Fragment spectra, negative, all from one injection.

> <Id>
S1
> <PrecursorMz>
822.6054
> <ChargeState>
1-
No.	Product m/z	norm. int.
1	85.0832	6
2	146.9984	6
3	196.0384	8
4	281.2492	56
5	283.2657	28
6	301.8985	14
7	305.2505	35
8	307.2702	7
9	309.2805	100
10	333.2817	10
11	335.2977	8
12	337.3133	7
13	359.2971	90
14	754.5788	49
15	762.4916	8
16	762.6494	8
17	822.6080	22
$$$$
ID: C47H85NO8P-; most likely C47H86NO8P as [M-H]-. No structure assigned. Likely class: Glycerophospholipids. (p = 0.89) The spectrum may be mixed. RT 757 s. Collision energy 25.
Annotated peaks: 196.0384: C5H11NO5P-; 281.2492: C18H33O2-; 283.2657: C18H35O2-; 305.2505: C20H33O2-; 309.2805: C20H37O2-; 333.2817: C22H37O2-; 335.2977: C22H39O2-; 337.3133: C22H41O2-; 359.2971: C24H39O2-; 754.5788: C43H81NO7P-; 822.6080: precursor

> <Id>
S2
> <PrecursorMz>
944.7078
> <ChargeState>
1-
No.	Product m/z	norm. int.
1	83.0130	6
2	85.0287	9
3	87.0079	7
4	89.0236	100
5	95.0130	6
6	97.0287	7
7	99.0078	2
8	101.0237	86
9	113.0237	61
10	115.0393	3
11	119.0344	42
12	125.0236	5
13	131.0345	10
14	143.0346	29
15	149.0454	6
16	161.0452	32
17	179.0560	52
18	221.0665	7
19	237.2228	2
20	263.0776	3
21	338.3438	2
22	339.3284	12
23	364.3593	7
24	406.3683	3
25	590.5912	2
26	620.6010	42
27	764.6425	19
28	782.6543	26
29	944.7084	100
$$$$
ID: The ion is C52H98NO13-. RT 762 s. Collision energy 25.

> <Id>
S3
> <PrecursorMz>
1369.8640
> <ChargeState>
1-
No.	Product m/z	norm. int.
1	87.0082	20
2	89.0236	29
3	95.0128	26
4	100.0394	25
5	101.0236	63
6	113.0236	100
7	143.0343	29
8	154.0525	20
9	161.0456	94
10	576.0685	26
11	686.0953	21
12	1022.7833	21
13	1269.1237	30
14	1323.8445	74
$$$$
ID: Ion formula probably C68H125N2O25-. RT 756 s. Collision energy 25.

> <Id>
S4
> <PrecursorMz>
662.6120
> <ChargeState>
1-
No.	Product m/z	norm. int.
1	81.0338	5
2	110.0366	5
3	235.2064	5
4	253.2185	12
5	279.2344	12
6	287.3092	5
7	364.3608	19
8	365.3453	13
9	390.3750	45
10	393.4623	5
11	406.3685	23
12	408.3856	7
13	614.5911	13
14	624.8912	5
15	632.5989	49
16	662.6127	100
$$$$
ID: Tentatively the lipid Cer 42:2;O3 (C42H81NO4, [M-H]-). (p = 0.52). RT 745 s. Collision energy 25.
Annotated peaks: 253.2185: C16H29O2-; 279.2344: C18H31O2-; 364.3608: C24H46NO-; 390.3750: C26H48NO-; 408.3856: C26H50NO2-; 614.5911: C41H76NO2-; 632.5989: C41H78NO3-; 662.6127: precursor

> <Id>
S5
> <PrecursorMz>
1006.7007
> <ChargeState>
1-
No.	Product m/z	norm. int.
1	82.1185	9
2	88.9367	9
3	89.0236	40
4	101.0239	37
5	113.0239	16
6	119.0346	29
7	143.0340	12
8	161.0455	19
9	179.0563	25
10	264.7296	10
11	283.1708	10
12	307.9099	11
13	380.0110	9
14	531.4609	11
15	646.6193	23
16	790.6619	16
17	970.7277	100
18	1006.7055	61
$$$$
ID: Ion formula probably C54H101ClNO13-. RT 757 s. Collision energy 25.

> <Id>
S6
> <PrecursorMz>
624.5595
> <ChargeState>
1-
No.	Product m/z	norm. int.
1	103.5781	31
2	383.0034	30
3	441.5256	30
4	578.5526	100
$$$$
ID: The ion is C38H74NO5-. Likely class: Sphingolipids. (p = 0.96). RT 754 s. Collision energy 25.
Annotated peaks: 578.5526: C37H72NO3-

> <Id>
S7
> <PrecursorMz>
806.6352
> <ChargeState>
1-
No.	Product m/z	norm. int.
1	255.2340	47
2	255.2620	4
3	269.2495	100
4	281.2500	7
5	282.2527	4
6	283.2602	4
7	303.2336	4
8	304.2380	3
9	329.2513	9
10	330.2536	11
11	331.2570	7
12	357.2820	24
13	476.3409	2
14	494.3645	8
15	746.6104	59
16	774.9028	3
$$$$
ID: Tentatively the lipid PC O-35:0 (C43H88NO7P, [M+HCOO]-). (p = 0.59). RT 758 s. Collision energy 25.
Annotated peaks: 255.2340: C16H31O2-; 269.2495: C17H33O2-; 281.2500: C18H33O2-; 303.2336: C20H31O2-; 357.2820: C24H37O2-; 494.3645: C25H53NO6P-; 746.6104: C42H85NO7P-

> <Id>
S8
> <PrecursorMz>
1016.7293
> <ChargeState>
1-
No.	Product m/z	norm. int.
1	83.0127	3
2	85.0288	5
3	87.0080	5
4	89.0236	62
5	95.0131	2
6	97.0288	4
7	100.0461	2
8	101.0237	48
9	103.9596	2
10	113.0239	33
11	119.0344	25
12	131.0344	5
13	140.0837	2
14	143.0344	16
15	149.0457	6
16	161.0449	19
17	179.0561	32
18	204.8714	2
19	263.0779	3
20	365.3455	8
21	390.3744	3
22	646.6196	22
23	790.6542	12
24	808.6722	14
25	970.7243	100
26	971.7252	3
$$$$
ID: The ion is C55H102NO15-. RT 762 s. Collision energy 25.

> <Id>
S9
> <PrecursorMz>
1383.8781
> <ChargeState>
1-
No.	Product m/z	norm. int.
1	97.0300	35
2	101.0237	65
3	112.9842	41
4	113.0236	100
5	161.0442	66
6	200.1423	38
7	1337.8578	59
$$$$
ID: Ion formula probably C69H127N2O25-. RT 748 s. Collision energy 25.

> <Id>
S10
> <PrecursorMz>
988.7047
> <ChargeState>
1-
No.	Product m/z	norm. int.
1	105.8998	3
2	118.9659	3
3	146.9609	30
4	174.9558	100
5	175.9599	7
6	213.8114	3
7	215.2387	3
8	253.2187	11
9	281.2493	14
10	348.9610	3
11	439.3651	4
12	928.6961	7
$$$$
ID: Ion formula probably C57H99NO10P-. Some main peaks are unassigned, so the spectrum may be mixed. The spectrum may be mixed. RT 759 s. Collision energy 25.

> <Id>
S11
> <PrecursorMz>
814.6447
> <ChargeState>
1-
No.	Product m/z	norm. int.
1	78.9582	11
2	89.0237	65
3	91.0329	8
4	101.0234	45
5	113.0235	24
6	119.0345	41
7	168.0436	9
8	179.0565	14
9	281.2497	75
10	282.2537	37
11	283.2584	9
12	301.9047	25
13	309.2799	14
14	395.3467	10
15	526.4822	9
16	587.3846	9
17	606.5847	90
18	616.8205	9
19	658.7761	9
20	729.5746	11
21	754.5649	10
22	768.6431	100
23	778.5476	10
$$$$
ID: The ion is C46H88NO10-. (p = 0.97). RT 755 s. Collision energy 25.
Annotated peaks: 89.0237: C3H5O3-; 119.0345: C4H7O4-; 179.0565: C6H11O6-; 281.2497: C18H33O2-; 309.2799: C20H37O2-; 606.5847: C39H76NO3-; 754.5649: C43H78O10-•

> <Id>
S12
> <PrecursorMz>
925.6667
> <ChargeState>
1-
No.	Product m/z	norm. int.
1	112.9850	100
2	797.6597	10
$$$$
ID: Ion formula probably C49H95N2NaO10P-. This ion alone may not settle the call. RT 759 s. Collision energy 25.

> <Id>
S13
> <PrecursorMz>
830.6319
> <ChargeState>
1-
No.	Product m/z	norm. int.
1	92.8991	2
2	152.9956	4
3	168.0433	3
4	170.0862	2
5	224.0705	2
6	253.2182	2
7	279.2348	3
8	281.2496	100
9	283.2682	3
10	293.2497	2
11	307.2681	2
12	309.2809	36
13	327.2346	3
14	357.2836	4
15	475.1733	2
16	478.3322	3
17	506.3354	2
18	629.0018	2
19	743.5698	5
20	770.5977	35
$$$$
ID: Ion formula probably C46H89NO9P-. Likely class: Glycerophospholipids. This ion alone may not settle the call. (p = 0.87) The spectrum may be mixed. RT 750 s. Collision energy 25.
Annotated peaks: 152.9956: C3H6O5P-; 281.2496: C18H33O2-; 309.2809: C20H37O2-

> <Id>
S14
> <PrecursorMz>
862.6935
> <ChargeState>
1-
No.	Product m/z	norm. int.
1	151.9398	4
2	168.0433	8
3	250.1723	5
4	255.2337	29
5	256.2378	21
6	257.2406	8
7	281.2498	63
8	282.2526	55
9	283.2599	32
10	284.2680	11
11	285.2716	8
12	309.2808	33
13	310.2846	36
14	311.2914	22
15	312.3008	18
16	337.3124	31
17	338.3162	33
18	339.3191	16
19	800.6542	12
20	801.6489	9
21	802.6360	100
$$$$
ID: Likely the lipid PE O-42:0 (C47H96NO7P, [M+HCOO]-). (p = 0.81) The spectrum may be mixed. RT 764 s. Collision energy 25.
Annotated peaks: 168.0433: C4H11NO4P-; 255.2337: C16H31O2-; 281.2498: C18H33O2-; 309.2808: C20H37O2-; 337.3124: C22H41O2-; 800.6542: C46H91NO7P-; 802.6360: C45H89NO8P-

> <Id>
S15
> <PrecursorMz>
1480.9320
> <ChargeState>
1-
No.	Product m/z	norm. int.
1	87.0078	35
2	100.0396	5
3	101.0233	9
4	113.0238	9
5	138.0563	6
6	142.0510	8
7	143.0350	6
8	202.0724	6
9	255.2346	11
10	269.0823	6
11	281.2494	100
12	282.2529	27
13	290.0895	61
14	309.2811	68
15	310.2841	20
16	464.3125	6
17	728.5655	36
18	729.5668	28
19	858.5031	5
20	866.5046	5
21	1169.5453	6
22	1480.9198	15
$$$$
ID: Not annotated. RT 752 s. Collision energy 25.

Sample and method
Organism or sample type: Homo sapiens
Acquired on: ABI Sciex 6600 TripleTOF
Study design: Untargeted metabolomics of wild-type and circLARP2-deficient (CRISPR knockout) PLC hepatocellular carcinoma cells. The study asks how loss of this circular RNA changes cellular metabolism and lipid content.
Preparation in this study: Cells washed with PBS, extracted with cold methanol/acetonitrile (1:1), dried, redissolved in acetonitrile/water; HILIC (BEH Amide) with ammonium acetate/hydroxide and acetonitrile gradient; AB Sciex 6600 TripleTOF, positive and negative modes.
Genotype: wild type
Material: Cultured cells
Strain: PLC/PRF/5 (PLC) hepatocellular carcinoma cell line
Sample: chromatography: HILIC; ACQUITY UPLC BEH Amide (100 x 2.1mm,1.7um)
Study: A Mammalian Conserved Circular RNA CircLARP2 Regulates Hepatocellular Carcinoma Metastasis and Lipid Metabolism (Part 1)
